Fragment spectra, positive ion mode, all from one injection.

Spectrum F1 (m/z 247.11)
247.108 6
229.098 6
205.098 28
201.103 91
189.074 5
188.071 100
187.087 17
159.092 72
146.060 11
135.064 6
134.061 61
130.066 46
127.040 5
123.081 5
Low-mass fragments fit 159.092 C10H11N2+, 130.066 C9H8N+, 127.040 C6H7O3+. Formula: undetermined. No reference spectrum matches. Eluted at 5.9 min.

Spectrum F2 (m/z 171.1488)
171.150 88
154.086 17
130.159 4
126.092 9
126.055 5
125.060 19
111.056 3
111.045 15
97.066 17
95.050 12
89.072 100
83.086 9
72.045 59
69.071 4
Low-mass fragments fit 97.066 C6H9O+, 89.072 C3H9N2O+, 83.086 C6H11+, 72.045 C3H6NO+. Formula: undetermined. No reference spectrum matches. Eluted at 5.7 min.

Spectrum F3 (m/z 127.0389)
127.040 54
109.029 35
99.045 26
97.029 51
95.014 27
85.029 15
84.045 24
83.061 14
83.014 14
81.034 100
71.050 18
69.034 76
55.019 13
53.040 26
Low-mass fragments fit 109.029 C6H5O2+, 99.045 C5H7O2+, 97.029 C5H5O2+, 95.014 C5H3O2+, 85.029 C4H5O2+, 83.014 C4H3O2+, 81.034 C5H5O+, 71.050 C4H7O+, 69.034 C4H5O+, 55.019 C3H3O+, 53.040 C4H5+. Formula: undetermined. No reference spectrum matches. Eluted at 6.0 min.

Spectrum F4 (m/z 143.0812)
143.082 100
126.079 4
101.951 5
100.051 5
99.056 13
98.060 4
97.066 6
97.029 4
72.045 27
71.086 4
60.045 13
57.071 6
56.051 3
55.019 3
The ion at 72.045 would be the monomer if this is a proton-bound dimer. Low-mass fragments fit 99.056 C4H7N2O+, 97.066 C6H9O+, 97.029 C5H5O2+, 72.045 C3H6NO+, 71.086 C5H11+, 60.045 C2H6NO+, 57.071 C4H9+, 56.051 C3H6N+, 55.019 C3H3O+. Formula: undetermined. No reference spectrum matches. Eluted at 5.7 min.

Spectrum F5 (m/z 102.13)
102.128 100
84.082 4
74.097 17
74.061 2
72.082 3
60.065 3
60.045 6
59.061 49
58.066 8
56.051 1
Low-mass fragments fit 74.097 C4H12N+, 72.082 C4H10N+, 58.066 C3H8N+. Formula: undetermined. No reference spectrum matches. Eluted at 5.8 min.

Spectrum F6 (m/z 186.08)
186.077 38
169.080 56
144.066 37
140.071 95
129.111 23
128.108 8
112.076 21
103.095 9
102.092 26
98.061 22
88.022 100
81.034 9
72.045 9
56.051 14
Low-mass fragments fit 56.051 C3H6N+. Formula: undetermined. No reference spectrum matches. Eluted at 5.5 min.

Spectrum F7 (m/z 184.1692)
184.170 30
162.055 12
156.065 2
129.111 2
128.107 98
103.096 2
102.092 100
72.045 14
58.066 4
Low-mass fragments fit 102.092 C5H12NO+, 72.045 C3H6NO+. Formula: undetermined. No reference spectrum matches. Eluted at 5.9 min.

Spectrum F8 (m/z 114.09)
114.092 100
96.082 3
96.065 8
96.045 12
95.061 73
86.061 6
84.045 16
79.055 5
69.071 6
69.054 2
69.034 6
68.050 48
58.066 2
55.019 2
Low-mass fragments fit 68.050 C4H6N+. Formula: undetermined. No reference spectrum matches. Eluted at 5.7 min.

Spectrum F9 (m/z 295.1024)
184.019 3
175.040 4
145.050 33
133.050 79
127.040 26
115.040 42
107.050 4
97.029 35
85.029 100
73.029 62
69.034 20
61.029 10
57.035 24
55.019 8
Low-mass fragments fit 115.040 C5H7O3+, 97.029 C5H5O2+, 85.029 C4H5O2+, 73.029 C3H5O2+, 69.034 C4H5O+, 61.029 C2H5O2+, 57.035 C3H5O+, 55.019 C3H3O+. Formula: undetermined. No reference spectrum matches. Eluted at 5.9 min.

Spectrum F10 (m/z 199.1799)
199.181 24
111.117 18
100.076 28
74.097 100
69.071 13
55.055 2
Low-mass fragments fit 111.117 C8H15+, 100.076 C5H10NO+, 74.097 C4H12N+, 69.071 C5H9+. Formula: undetermined. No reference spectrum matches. Eluted at 5.6 min.

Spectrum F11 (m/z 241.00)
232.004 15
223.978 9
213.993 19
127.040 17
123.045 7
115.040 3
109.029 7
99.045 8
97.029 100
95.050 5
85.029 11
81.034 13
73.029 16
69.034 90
Low-mass fragments fit 109.029 C6H5O2+, 97.029 C5H5O2+, 85.029 C4H5O2+, 81.034 C5H5O+, 69.034 C4H5O+. Formula: undetermined. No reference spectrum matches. Eluted at 6.2 min.

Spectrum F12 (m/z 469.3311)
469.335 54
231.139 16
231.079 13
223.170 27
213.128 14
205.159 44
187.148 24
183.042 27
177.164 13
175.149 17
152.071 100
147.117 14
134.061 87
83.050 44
Low-mass fragments fit 147.117 C11H15+, 83.050 C5H7O+. Formula: undetermined. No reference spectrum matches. Eluted at 6.1 min.

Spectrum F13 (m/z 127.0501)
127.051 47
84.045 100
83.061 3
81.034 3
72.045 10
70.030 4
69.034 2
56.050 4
Low-mass fragments fit 84.045 C4H6NO+, 72.045 C3H6NO+. Formula: undetermined. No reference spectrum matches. Eluted at 5.7 min.

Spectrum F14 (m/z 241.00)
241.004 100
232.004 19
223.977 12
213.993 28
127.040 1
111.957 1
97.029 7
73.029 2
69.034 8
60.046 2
Low-mass fragments fit 97.029 C5H5O2+, 69.034 C4H5O+. Formula: undetermined. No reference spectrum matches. Eluted at 5.8 min.

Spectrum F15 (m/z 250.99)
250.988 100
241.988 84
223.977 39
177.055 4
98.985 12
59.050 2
Likely inorganic or metal-containing ion. Estimated probability 0.80. Eluted at 5.6 min.

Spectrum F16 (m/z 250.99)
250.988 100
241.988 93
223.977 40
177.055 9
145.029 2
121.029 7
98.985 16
Likely inorganic or metal-containing ion. Estimated probability 0.80. Eluted at 6.0 min.

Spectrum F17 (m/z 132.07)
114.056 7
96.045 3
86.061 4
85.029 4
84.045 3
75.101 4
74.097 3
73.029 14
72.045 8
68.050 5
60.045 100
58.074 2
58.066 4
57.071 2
Formula: undetermined. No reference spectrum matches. Eluted at 5.6 min.

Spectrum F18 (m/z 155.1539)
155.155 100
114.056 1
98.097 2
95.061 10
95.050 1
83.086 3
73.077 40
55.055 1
Low-mass fragments fit 83.086 C6H11+, 73.077 C3H9N2+. Formula: undetermined. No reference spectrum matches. Eluted at 5.6 min.

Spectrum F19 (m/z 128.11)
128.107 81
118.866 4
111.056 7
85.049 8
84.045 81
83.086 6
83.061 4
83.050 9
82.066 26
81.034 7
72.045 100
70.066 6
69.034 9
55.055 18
Formula: undetermined. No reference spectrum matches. Eluted at 5.8 min.

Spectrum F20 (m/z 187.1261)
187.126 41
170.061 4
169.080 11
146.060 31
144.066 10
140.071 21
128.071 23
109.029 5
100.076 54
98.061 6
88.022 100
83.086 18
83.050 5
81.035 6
Low-mass fragments fit 83.086 C6H11+. Formula: undetermined. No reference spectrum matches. Eluted at 5.9 min.

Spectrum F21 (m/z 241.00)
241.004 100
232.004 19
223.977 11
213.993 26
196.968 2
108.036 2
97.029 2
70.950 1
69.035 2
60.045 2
Low-mass fragments fit 97.029 C5H5O2+. Formula: undetermined. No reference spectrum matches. Eluted at 5.7 min.

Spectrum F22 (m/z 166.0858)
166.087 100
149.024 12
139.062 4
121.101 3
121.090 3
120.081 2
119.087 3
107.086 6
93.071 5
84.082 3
Low-mass fragments fit 120.081 C8H10N+, 119.087 C9H11+, 107.086 C8H11+, 93.071 C7H9+, 84.082 C5H10N+. Formula: undetermined. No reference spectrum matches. Eluted at 5.5 min.

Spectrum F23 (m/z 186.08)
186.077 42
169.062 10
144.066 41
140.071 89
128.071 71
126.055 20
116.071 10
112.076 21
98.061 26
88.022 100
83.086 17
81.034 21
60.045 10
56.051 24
Low-mass fragments fit 83.086 C6H11+, 56.051 C3H6N+. Formula: undetermined. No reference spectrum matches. Eluted at 5.9 min.

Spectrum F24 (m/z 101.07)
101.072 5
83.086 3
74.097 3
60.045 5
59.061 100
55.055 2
Low-mass fragments fit 60.045 C2H6NO+, 59.061 C2H7N2+. Formula: undetermined. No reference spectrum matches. Eluted at 5.6 min.

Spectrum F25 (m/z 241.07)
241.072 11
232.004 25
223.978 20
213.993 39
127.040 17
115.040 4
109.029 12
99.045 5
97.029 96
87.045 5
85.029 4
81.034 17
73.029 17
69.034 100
Low-mass fragments fit 97.029 C5H5O2+, 81.034 C5H5O+, 73.029 C3H5O2+, 69.034 C4H5O+. Formula: undetermined. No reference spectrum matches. Eluted at 6.0 min.

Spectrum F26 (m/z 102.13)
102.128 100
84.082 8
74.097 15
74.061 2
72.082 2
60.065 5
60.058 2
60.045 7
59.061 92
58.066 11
Low-mass fragments fit 74.097 C4H12N+, 58.066 C3H8N+. Formula: undetermined. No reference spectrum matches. Eluted at 5.6 min.

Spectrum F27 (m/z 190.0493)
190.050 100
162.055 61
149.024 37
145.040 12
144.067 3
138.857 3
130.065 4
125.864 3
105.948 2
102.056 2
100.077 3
Low-mass fragments fit 130.065 C9H8N+. Formula: undetermined. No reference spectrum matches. Eluted at 5.8 min.

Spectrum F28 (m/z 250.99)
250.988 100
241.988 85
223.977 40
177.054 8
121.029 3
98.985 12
Likely inorganic or metal-containing ion. Estimated probability 0.80. Eluted at 5.8 min.

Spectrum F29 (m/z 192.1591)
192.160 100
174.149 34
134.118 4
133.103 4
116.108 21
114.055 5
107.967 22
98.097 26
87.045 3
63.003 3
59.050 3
Low-mass fragments fit 134.118 C6H16NO2+, 59.050 C3H7O+. Formula: undetermined. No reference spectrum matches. Eluted at 5.7 min.

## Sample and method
Sample origin: Solirubrobacter_sp
Mass spectrometer: Q Exactive
Preparation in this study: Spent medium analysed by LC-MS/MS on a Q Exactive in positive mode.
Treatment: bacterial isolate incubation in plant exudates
Method: Q Exactive, positive mode, LC-MS/MS
Material: spent medium
Strain: URHD0082
Data set: Avena isolates exudates uptake
Repository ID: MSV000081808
